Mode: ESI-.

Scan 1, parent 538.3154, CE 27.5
59.0139 32 C2H3O2-
78.9590 23 O3P-
152.9962 4
168.0436 4
224.0702 8
239.2017 100 C15H27O2-
464.2785 58 C22H43NO7P-
ID: Composition C25H49NO9P-; not identified further. Likely class: Glycerophospholipids. Confidence 0.94.

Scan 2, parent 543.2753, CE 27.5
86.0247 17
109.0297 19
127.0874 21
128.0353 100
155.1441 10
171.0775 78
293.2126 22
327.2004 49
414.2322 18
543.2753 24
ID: Tentative formulas, best first: C26H43N2O8S-, score 0.21. Mass differences fit C5H7NO3 to 414.2322. Small ions: 171.0775 C7H11N2O3-, 155.1441 C10H19O-, 128.0353 C5H6NO3-, 127.0874 C6H11N2O-, 109.0297 C6H5O2-, 86.0247 C3H4NO2-.

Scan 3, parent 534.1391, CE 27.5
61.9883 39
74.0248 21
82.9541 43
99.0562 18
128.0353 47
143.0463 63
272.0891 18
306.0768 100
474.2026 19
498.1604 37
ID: Small ions: 143.0463 C5H7N2O3-, 128.0353 C5H6NO3-, 99.0562 C4H7N2O-, 74.0248 C2H4NO2-.

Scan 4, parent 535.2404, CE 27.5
59.0139 45 C2H3O2-
71.0139 34 C3H3O2-
73.0296 11 C3H5O2-
89.0245 33 C3H5O3-
101.0245 30 C4H5O3-
113.0245 16 C5H5O3-
119.0350 11 C4H7O4-
161.0456 12 C6H9O5-
221.0671 12 C8H13O7-
535.2404 100 C24H39O13- (precursor)
ID: Tentative composition C24H39O13-. Confidence 0.59.

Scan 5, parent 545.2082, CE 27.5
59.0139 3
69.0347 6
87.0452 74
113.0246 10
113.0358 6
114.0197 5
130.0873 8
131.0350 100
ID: Tentative formulas, best first: C34H29N2O5-, score 0.62. The first would be C34H30N2O5 as [M-H]-. Assuming C34H29N2O5-: main product ions: 131.0350 C5H7O4-, 130.0873 C6H12NO2-, 114.0197 C4H4NO3-, 113.0358 C4H5N2O2-, 113.0246 C5H5O3-, 87.0452 C4H7O2-, 69.0347 C4H5O-.

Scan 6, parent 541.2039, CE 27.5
59.0138 100 C2H3O2-
71.0138 25 C3H3O2-
73.0293 10 C3H5O2-
85.0295 12 C4H5O2-
96.9598 11
101.0244 24 C4H5O3-
113.0244 12 C5H5O3-
161.0453 14 C6H9O5-
251.1137 44 C10H19O7-
293.1247 28 C12H21O8-
ID: Tentative composition C24H33N2O12-. Confidence 0.51.

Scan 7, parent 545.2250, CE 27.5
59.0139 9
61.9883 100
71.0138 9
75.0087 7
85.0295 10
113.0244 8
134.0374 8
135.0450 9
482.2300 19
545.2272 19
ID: Tentative formulas, best first: C26H33N4O9-, score 0.17. Small ions: 113.0244 C5H5O3-, 85.0295 C4H5O2-, 75.0087 C2H3O3-, 71.0138 C3H3O2-, 59.0139 C2H3O2-.

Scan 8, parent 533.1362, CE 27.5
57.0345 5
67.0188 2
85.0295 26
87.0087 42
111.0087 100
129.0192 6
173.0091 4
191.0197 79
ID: Tentative formulas, best first: C18H29O18-, score 0.90. Assuming C18H29O18-: main product ions: 191.0197 C6H7O7-, 129.0192 C5H5O4-, 111.0087 C5H3O3-, 87.0087 C3H3O3-, 85.0295 C4H5O2-, 57.0345 C3H5O-.

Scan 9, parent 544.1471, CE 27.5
147.0327 7
160.0171 7
160.0404 13 C9H6NO2-
162.0562 100 C9H8NO2-
175.0403 7 C10H7O3-
188.0354 7 C10H6NO3-
206.0461 50
337.0935 4
368.0994 4
544.1467 11 C27H22N5O8- (precursor)
ID: Tentative composition C27H22N5O8-. Confidence 0.56.

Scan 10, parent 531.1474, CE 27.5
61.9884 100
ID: Tentative formulas, best first: C22H31N2O9S2-, score 0.15.

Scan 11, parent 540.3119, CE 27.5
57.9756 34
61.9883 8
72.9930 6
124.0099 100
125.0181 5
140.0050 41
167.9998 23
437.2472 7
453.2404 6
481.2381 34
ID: Mass differences fit C3H9N to 481.2381. Small ions: 72.9930 C2HO3-.

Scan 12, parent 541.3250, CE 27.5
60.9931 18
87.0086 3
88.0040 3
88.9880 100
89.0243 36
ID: Tentative formulas, best first: C26H45N4O8-, score 0.23. Small ions: 89.0243 C3H5O3-.

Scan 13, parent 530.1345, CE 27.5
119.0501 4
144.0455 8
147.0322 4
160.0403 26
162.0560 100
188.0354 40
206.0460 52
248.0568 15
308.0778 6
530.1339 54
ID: Unknown.

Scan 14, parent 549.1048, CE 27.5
119.0502 4
121.0295 100 C7H5O2-
165.0193 31 C8H5O4-
181.0658 3
197.0608 3
549.1049 24 C28H21O12- (precursor)
ID: Tentatively O=C(O)c1ccc(C(=O)OCCOC(=O)c2ccc(C(=O)OCCOC(=O)c3ccc(C(=O)O)cc3)cc2)cc1 or a related isomer (C28H22O12, [M-H]-). Confidence 0.50.
Structure candidates for C28H22O12 [M-H]-, most likely first: O=C(O)c1ccc(C(=O)OCCOC(=O)c2ccc(C(=O)OCCOC(=O)c3ccc(C(=O)O)cc3)cc2)cc1 38% | other 62%

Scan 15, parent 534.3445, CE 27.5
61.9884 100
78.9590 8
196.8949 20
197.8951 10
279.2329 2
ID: Tentative formulas, best first: C30H48NO7-, score 0.25.

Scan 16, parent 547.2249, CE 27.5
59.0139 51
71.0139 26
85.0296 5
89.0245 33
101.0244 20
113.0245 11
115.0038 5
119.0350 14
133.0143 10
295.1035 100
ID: Small ions: 119.0350 C4H7O4-, 115.0038 C4H3O4-, 113.0245 C5H5O3-, 101.0244 C4H5O3-, 89.0245 C3H5O3-, 85.0296 C4H5O2-, 71.0139 C3H3O2-, 59.0139 C2H3O2-.

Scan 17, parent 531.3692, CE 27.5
59.0139 100 C2H3O2-
78.9591 9
82.9541 2
96.9600 27
152.9958 15
194.9000 6
279.2330 2
433.2360 3
471.3482 10 C30H47O4-
ID: Tentative composition C32H51O6-. Confidence 0.73.

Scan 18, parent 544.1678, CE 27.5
59.0139 6 C2H3O2-
71.0139 5 C3H3O2-
75.0087 48 C2H3O3-
89.0243 5 C3H5O3-
130.0661 8 C9H8N-
146.0612 100 C9H8NO-
172.0404 40 C10H6NO2-
174.0561 8 C10H8NO2-
311.0984 8 C11H19O10-
466.1343 6 C21H24NO11-
ID: Tentative composition C23H30NO14-. Confidence 0.77.

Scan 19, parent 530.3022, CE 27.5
78.9590 17
152.9960 3
168.0432 3
224.0695 8
255.2332 100 C16H31O2-
480.3100 55
ID: Likely the lipid LPC 16:0 (C24H50NO7P, [M+Cl]-). Confidence 0.85.

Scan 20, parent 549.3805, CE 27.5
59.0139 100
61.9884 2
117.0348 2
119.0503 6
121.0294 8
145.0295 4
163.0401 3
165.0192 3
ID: Tentative formulas, best first: C32H53O7-, score 0.74; C33H49N4O3-, score 0.13. The first would be C32H54O7 as [M-H]-. Assuming C32H53O7-: peaks explained: 121.0294 C7H5O2-, 119.0503 C8H7O-, 59.0139 C2H3O2-.

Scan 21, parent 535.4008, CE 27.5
59.0139 100 C2H3O2-
61.9884 2
267.1100 3
ID: Tentative composition C32H55O6-. Confidence 0.85.

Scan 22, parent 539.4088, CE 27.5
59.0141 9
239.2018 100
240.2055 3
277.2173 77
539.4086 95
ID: Tentative formulas, best first: C28H60O7P-, score 0.60; C35H55O4-, score 0.26. Assuming C28H60O7P-: fragment formulas: 277.2173 C18H29O2-, 239.2018 C15H27O2-, 59.0141 C2H3O2-.

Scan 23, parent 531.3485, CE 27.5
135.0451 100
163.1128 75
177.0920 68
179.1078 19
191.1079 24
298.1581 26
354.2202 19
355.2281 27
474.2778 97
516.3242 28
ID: Tentative formulas, best first: C35H47O4-, score 0.83. The first would be C35H48O4 as [M-H]-. Assuming C35H47O4-: fragment formulas: 355.2281 C23H31O3-, 191.1079 C12H15O2-, 179.1078 C11H15O2-, 177.0920 C11H13O2-, 163.1128 C11H15O-, 135.0451 C8H7O2-.

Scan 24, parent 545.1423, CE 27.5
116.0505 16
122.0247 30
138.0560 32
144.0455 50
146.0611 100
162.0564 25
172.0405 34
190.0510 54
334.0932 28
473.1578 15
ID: Small ions: 138.0560 C7H8NO2-, 116.0505 C8H6N-.

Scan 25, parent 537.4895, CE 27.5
255.2332 62 C16H31O2-
281.2487 100 C18H33O2-
ID: Composition C34H65O4-; not identified further. Likely class: Fatty Acyls. Confidence 0.99.

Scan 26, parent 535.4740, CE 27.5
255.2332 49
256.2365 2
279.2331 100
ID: Tentative formulas, best first: C34H63O4-, score 0.66. The first would be C34H64O4 as [M-H]-. Assuming C34H63O4-: main product ions: 279.2331 C18H31O2-, 255.2332 C16H31O2-.

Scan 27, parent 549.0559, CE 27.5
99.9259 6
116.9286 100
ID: Reads as inorganic or metal-containing ion. Confidence 0.65.

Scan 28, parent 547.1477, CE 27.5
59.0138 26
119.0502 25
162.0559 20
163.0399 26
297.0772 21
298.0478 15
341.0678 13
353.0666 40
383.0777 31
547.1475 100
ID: Small ions: 59.0138 C2H3O2-.

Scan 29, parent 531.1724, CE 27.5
59.0138 15 C2H3O2-
71.0137 22 C3H3O2-
75.0087 24 C2H3O3-
85.0294 27 C4H5O2-
87.0086 10 C3H3O3-
113.0244 20 C5H5O3-
121.0294 55 C7H5O2-
147.0452 27 C9H7O2-
152.0115 21 C7H4O4-•
531.1729 100 C23H31O14- (precursor)
ID: Tentative composition C23H31O14-. Confidence 0.80.

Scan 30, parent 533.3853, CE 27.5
59.0139 100 C2H3O2-
78.9591 6
ID: Tentative composition C32H53O6-. Confidence 0.73.

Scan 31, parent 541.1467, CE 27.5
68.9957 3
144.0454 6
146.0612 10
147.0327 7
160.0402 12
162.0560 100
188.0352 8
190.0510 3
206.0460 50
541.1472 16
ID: Tentative formulas, best first: C26H25N2O11-, score 0.30.

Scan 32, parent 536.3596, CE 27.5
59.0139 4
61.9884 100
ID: Tentative composition C30H50NO7-. Confidence 0.74.

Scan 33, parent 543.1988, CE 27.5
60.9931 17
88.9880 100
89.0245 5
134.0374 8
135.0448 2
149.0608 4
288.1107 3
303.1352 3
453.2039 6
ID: Tentative formulas, best first: C27H31N2O10-, score 0.29. Small ions: 89.0245 C3H5O3-.

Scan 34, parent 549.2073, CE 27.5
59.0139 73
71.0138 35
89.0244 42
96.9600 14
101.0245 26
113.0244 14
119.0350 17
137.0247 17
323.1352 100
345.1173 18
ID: Tentative formulas, best first: C30H33N2O6S-, score 0.09. Small ions: 119.0350 C4H7O4-, 113.0244 C5H5O3-, 101.0245 C4H5O3-, 89.0244 C3H5O3-, 71.0138 C3H3O2-, 59.0139 C2H3O2-.

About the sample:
Organism listed for the study: Zea mays
Acquired on: Q Exactive
Title: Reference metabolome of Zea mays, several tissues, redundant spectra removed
